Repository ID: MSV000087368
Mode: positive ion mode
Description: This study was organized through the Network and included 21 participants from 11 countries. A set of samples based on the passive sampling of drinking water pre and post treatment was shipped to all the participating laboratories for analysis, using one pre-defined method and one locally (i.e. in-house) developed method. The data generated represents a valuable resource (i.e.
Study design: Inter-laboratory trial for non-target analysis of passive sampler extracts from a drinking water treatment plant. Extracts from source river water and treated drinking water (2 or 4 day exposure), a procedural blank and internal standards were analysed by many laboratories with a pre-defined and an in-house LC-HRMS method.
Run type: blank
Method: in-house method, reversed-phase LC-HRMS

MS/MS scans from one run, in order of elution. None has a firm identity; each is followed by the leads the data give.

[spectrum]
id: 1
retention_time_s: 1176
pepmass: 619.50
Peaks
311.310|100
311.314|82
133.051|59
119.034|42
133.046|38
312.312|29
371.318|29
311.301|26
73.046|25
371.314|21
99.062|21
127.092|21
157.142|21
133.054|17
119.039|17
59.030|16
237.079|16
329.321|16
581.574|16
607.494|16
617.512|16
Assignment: Fragments with one fitting formula: 133.051 C6H5N4+, 119.034 C4H7O4+. No confident formula. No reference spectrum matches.

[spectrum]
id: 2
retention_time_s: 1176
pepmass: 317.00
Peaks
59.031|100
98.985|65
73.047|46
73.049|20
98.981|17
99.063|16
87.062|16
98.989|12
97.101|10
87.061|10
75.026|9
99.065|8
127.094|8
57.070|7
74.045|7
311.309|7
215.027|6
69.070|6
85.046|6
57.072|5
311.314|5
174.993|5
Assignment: Fragments with one fitting formula: 97.101 C7H13+, 69.070 C5H9+, 57.070 C4H9+. No confident formula. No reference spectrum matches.

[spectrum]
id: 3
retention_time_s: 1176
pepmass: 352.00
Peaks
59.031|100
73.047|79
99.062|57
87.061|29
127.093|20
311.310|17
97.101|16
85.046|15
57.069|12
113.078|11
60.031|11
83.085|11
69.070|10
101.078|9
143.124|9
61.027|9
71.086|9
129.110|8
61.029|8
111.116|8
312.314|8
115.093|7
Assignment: Fragments with one fitting formula: 97.101 C7H13+, 83.085 C6H11+, 71.086 C5H11+, 69.070 C5H9+, 61.029 C2H5O2+. No confident formula. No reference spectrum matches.

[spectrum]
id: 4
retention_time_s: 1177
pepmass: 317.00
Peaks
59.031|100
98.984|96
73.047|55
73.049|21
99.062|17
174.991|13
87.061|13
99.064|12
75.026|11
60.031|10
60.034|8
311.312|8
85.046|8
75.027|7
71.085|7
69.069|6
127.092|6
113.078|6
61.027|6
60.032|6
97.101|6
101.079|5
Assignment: Fragments with one fitting formula: 97.101 C7H13+. No confident formula. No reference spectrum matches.

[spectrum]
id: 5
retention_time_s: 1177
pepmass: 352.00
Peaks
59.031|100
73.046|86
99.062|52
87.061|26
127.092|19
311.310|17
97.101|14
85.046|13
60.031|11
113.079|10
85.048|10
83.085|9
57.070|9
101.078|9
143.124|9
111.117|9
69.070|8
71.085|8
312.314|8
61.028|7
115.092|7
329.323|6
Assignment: Fragments with one fitting formula: 111.117 C8H15+, 97.101 C7H13+, 83.085 C6H11+, 69.070 C5H9+, 57.070 C4H9+. No confident formula. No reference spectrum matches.

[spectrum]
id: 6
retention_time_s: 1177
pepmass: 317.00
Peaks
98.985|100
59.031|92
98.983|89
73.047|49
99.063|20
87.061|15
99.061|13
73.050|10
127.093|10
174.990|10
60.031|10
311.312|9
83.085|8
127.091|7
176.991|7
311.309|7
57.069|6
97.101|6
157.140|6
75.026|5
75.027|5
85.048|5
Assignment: Fragments with one fitting formula: 97.101 C7H13+, 83.085 C6H11+. No confident formula. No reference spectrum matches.

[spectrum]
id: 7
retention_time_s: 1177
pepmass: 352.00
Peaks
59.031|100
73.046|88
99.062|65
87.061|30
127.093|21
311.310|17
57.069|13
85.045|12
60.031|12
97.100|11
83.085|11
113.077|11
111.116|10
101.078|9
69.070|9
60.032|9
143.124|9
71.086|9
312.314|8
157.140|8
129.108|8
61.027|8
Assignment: Fragments with one fitting formula: 83.085 C6H11+, 71.086 C5H11+, 69.070 C5H9+. No confident formula. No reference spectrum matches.

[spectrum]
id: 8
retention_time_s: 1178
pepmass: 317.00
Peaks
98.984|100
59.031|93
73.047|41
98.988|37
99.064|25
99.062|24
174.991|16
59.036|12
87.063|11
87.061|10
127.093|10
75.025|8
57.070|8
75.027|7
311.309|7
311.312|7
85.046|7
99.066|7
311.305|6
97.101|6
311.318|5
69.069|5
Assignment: Fragments with one fitting formula: 97.101 C7H13+, 57.070 C4H9+. No confident formula. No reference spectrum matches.

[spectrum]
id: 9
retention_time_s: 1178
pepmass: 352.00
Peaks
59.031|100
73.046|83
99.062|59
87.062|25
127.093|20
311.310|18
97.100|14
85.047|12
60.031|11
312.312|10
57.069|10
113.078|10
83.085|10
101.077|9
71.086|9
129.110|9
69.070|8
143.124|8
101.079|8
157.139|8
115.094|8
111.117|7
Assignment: Fragments with one fitting formula: 111.117 C8H15+, 83.085 C6H11+, 71.086 C5H11+, 69.070 C5H9+. No confident formula. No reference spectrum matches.

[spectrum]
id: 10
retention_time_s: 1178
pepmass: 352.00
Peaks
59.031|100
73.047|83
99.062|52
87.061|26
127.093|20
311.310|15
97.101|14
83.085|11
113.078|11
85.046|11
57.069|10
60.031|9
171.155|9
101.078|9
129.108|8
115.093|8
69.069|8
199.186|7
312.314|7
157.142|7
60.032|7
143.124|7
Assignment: Fragments with one fitting formula: 97.101 C7H13+, 83.085 C6H11+. No confident formula. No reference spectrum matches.

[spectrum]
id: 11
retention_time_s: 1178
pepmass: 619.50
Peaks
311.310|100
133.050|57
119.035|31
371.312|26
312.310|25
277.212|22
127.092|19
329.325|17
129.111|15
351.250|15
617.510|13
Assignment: Fragments with one fitting formula: 133.050 C5H9O4+, 119.035 C5H3N4+. No confident formula. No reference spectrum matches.

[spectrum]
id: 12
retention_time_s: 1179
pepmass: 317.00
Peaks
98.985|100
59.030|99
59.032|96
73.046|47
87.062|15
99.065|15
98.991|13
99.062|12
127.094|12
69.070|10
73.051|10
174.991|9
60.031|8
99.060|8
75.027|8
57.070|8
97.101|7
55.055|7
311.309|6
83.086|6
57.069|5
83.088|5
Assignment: Fragments with one fitting formula: 97.101 C7H13+, 69.070 C5H9+, 57.070 C4H9+, 55.055 C4H7+. No confident formula. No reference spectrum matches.

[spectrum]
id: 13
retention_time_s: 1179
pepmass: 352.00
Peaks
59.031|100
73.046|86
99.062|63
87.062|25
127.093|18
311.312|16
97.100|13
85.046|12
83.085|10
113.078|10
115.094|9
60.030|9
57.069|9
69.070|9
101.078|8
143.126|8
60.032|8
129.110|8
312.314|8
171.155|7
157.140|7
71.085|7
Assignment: Fragments with one fitting formula: 83.085 C6H11+, 69.070 C5H9+. No confident formula. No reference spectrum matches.

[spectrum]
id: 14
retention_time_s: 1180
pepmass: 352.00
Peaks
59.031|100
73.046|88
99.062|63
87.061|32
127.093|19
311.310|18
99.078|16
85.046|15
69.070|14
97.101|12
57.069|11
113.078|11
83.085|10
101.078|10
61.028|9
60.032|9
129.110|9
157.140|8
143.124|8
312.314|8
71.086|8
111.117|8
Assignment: Fragments with one fitting formula: 111.117 C8H15+, 97.101 C7H13+, 83.085 C6H11+, 71.086 C5H11+, 69.070 C5H9+. No confident formula. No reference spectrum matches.

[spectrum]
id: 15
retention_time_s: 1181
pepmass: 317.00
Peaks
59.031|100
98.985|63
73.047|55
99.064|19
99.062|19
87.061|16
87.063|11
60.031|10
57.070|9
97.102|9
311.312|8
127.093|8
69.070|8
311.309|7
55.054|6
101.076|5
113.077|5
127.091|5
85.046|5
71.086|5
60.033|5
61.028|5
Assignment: Fragments with one fitting formula: 71.086 C5H11+, 69.070 C5H9+, 57.070 C4H9+, 55.054 C4H7+. No confident formula. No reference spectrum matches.

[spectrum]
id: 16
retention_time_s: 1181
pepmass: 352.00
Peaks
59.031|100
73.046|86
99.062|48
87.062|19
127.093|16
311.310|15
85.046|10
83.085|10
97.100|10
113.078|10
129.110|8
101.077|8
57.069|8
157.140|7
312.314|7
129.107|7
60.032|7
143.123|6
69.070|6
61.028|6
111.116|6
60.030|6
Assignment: Fragments with one fitting formula: 83.085 C6H11+, 69.070 C5H9+. No confident formula. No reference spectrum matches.

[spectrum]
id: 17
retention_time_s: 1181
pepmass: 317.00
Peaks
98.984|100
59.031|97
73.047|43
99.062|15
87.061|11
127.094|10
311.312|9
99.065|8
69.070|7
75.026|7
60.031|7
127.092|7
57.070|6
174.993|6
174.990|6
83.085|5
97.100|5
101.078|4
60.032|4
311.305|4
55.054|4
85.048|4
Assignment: Fragments with one fitting formula: 83.085 C6H11+, 69.070 C5H9+, 57.070 C4H9+. No confident formula. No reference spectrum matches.

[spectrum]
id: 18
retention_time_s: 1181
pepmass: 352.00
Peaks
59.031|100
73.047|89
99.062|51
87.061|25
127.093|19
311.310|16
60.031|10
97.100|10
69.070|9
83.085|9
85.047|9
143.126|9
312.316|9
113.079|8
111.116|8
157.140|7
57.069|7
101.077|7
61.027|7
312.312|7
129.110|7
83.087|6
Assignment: Fragments with one fitting formula: 83.085 C6H11+, 69.070 C5H9+. No confident formula. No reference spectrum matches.

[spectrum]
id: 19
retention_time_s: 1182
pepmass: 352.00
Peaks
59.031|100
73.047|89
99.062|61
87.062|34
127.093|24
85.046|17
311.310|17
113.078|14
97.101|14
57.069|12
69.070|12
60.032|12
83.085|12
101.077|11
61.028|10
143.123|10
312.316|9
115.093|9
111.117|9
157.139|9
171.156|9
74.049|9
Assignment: Fragments with one fitting formula: 111.117 C8H15+, 97.101 C7H13+, 83.085 C6H11+, 69.070 C5H9+. No confident formula. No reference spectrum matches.

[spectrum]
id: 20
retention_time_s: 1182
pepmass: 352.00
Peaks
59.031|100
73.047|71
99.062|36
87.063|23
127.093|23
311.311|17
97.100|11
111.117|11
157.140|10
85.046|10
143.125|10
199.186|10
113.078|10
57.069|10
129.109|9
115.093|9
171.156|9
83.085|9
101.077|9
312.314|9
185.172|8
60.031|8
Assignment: Fragments with one fitting formula: 111.117 C8H15+, 83.085 C6H11+. No confident formula. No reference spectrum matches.

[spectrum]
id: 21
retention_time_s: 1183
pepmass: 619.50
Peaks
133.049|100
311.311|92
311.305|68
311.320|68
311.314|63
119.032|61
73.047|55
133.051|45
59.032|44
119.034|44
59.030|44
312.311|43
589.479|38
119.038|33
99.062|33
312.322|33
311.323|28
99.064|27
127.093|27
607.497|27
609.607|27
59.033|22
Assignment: Fragments with one fitting formula: 133.051 C6H5N4+, 119.034 C4H7O4+. No confident formula. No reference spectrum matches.

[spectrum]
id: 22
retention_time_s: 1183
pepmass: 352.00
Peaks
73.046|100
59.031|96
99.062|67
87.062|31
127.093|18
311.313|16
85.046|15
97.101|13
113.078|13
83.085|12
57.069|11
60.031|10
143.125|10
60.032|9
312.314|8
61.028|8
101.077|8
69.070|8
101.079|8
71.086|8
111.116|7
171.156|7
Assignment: Fragments with one fitting formula: 97.101 C7H13+, 83.085 C6H11+, 71.086 C5H11+, 69.070 C5H9+. No confident formula. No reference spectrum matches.
